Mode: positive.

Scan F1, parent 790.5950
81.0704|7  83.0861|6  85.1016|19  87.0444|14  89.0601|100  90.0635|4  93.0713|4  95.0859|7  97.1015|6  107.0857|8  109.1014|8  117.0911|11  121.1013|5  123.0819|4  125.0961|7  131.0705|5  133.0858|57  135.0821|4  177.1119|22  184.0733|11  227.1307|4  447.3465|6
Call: Fragments with one fitting formula: 117.0911 C6H13O2+, 109.1014 C8H13+, 107.0857 C8H11+, 97.1015 C7H13+, 95.0859 C7H11+, 89.0601 C4H9O2+, 87.0444 C4H7O2+, 85.1016 C6H13+, 83.0861 C6H11+, 81.0704 C6H9+. Possible markers: 89.0601 (polyethylene glycol unit). Elutes at 340 s.

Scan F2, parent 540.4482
81.0703|5(C6H9+)  83.0860|4(C6H11+)  85.1016|25(C6H13+)  87.0445|5(C4H7O2+)  89.0601|100  90.0634|4  97.1015|4(C7H13+)  99.1171|4  117.0911|5(C6H13O2+)  123.1168|4  133.0858|71  134.0892|6  177.1118|22  197.2261|4  209.1167|5(C12H17O3+)  221.1375|4  283.1748|4  285.2782|4  327.2006|18(C14H31O8+)  340.3203|7  523.4198|14(C28H59O8+ (loss of NH3))  524.4232|6
Call: Tentatively CCCCCCCCCCCCCCOCCOCCOCCOCCOCCOCCOCCO or a related isomer (C28H58O8, [M+NH4]+). Likely class: Organooxygen compounds. Elutes at 340 s.
Candidates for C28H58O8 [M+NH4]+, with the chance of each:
- CCCCCCCCCCCCCCOCCOCCOCCOCCOCCOCCOCCO 52%
- something else 48%

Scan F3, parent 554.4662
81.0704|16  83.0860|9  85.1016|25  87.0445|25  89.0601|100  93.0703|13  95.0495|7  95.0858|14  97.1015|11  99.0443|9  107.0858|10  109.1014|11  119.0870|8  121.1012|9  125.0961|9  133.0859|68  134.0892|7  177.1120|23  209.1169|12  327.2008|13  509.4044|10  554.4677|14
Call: Fragments with one fitting formula: 109.1014 C8H13+, 107.0858 C8H11+, 99.0443 C5H7O2+, 97.1015 C7H13+, 95.0858 C7H11+, 95.0495 C6H7O+, 93.0703 C7H9+, 89.0601 C4H9O2+, 87.0445 C4H7O2+, 85.1016 C6H13+, 83.0860 C6H11+, 81.0704 C6H9+. Possible markers: 89.0601 (polyethylene glycol unit). Elutes at 341 s.

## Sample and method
Listed for the study as a whole: Homo sapiens, environmental samples
Acquired on: Orbitrap (Q-Exactive)
Preparation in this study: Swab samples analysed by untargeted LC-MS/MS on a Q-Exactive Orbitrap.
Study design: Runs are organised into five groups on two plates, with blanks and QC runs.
Sample: material: swab
